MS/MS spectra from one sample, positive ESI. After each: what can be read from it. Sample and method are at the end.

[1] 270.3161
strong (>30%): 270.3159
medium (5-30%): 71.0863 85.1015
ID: Composition C18H40N+; not identified further. Likely class: Organonitrogen compounds. (p = 1.00). RT = 7.8 min.
Annotated peaks: 71.0863 C5H11+ | 85.1015 C6H13+ | 270.3159 precursor

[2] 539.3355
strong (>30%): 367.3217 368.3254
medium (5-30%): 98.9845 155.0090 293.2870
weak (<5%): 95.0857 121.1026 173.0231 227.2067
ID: Likely the lipid LPG 20:1 (C26H51O9P, [M+H]+). (p = 0.71). RT = 8.1 min.
Annotated peaks: 95.0857 C7H11+ | 98.9845 H4O4P+ | 367.3217 C23H43O3+

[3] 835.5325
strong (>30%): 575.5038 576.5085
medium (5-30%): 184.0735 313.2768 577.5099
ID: Tentatively the lipid PI 34:2 (C43H79O13P, [M+H]+). (p = 0.64). RT = 8.3 min.
Annotated peaks: 575.5038 C37H67O4+

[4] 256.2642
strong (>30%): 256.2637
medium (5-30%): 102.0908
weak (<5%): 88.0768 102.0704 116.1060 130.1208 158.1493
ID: Ion C16H34NO+, likely [M+H]+ of C16H33NO; structure open. This scan alone may not settle the call. (p = 0.84). RT = 8.3 min.
Annotated peaks: 88.0768 C4H10NO+ | 102.0908 C5H12NO+ | 256.2637 precursor
Structure candidates for C16H33NO [M+H]+, most likely first: amylamine-C11:0, CCCCCCCCCCC(=O)NCCCCC: 0.15 | Palmitamide, CCCCCCCCCCCCCCCC(N)=O: 0.07 | other: 0.78

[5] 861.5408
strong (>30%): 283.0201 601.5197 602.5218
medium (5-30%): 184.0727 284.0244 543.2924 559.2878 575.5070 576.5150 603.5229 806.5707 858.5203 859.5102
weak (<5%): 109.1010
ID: Likely the lipid PI 36:4 (C45H79O13P, [M+H]+). What was isolated is the M+2 isotope of that ion. (p = 0.74). RT = 9.1 min

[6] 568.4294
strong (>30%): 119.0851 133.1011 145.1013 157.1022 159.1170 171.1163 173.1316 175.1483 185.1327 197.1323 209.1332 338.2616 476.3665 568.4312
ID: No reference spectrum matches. No confident formula. Fragments with one fitting formula: 171.1163 C13H15+, 159.1170 C12H15+, 145.1013 C11H13+, 133.1011 C10H13+, 119.0851 C9H11+. RT = 9.7 min

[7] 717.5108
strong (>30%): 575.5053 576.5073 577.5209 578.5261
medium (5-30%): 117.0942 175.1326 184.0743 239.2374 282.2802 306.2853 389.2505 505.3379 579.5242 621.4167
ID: Ion formula probably C39H74O9P+. This scan alone may not settle the call. (p = 0.66). RT = 9.7 min.
Annotated peaks: 175.1326 C9H19O3+ | 239.2374 C16H31O+ | 575.5053 C37H67O4+ | 577.5209 C37H69O4+
Structure candidates for C39H73O9P [M+H]+, most likely first: Phosphatidyl ethanol, CCCCCCC=CCCCCCCCC(=O)OC(COC(=O)CCCCCCCC=CCCCCCCCC)COP(=O)(O)OCCO: 0.19 | CCCCCCC=CCCCCCCCCCC(=O)OC(COC(=O)CCCCCCCC=CCCCCCC)COP(=O)(O)OCCO: 0.17 | other: 0.64

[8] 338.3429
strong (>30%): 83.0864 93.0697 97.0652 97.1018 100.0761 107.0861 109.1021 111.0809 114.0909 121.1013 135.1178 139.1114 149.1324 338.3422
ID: Ion C22H44NO+, likely [M+H]+ of C22H43NO; structure open. (p = 0.96). RT = 9.8 min.
Annotated peaks: 83.0864 C6H11+ | 93.0697 C7H9+ | 97.0652 C6H9O+ | 97.1018 C7H13+ | 100.0761 C5H10NO+ | 107.0861 C8H11+ | 109.1021 C8H13+ | 111.0809 C7H11O+ | 114.0909 C6H12NO+ | 121.1013 C9H13+ | 135.1178 C10H15+ | 139.1114 C9H15O+ | 149.1324 C11H17+ | 338.3422 precursor

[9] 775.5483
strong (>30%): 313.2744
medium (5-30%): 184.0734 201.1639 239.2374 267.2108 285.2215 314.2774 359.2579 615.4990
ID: Ion C42H80O10P+, likely [M+H]+ of C42H79O10P; structure open. This scan alone may not settle the call. (p = 0.89). RT = 10.2 min.
Annotated peaks: 184.0734 C9H12O4+• | 201.1639 C15H21+ | 239.2374 C16H31O+ | 267.2108 C20H27+ | 285.2215 C20H29O+ | 313.2744 C19H37O3+ | 359.2579 C23H35O3+ | 615.4990 C39H67O5+

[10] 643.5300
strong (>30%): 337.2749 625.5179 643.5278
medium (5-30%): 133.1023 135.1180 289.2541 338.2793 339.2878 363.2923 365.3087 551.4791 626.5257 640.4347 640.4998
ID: Ion C41H71O5+, likely [M+H]+ of C41H70O5; structure open. RT = 10.4 min

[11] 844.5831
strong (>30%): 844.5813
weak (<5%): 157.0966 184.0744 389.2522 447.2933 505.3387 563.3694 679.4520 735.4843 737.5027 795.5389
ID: Ion formula probably C49H83NO8P+. This scan alone may not settle the call. RT = 10.5 min

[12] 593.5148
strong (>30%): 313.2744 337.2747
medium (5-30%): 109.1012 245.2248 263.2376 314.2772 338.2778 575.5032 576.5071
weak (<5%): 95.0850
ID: Ion formula probably C37H69O5+. RT = 10.6 min.
Annotated peaks: 95.0850 C7H11+ | 109.1012 C8H13+ | 263.2376 C18H31O+ | 313.2744 C19H37O3+ | 337.2747 C21H37O3+ | 575.5032 C37H67O4+ loss of H2O

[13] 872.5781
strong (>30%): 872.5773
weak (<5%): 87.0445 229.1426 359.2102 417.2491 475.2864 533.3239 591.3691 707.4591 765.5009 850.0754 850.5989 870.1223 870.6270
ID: Ion formula probably C50H83NO9P+. This scan alone may not settle the call. (p = 0.71). RT = 11.0 min.
Annotated peaks: 87.0445 C4H7O2+ | 229.1426 C12H21O4+ | 359.2102 C21H29NO4+• | 475.2864 C31H39O4+ | 533.3239 C27H50O8P+ | 591.3691 C37H51O6+ | 872.5773 precursor

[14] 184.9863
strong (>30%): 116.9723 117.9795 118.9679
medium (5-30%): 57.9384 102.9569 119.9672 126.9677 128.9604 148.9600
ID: Likely inorganic or metal-containing ion. (p = 0.80). RT = 11.4 min

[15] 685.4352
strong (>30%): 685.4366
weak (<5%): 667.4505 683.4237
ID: Composition C42H63NaO4P+; not identified further. This ion alone may not settle the call. RT = 11.8 min

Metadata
Source given for the study: food metagenome
Mass spectrometer: maXis
Setting: solid material, frozen
Food category: food_source_NOS
Method: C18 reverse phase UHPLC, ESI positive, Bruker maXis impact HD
Material: Seaweed_cooked_NS_as_to_fat_added_in_cooking
Extract: ethanol-water (19:1)
Project: GFOP - Food - Beverage - Data set 1
Keywords: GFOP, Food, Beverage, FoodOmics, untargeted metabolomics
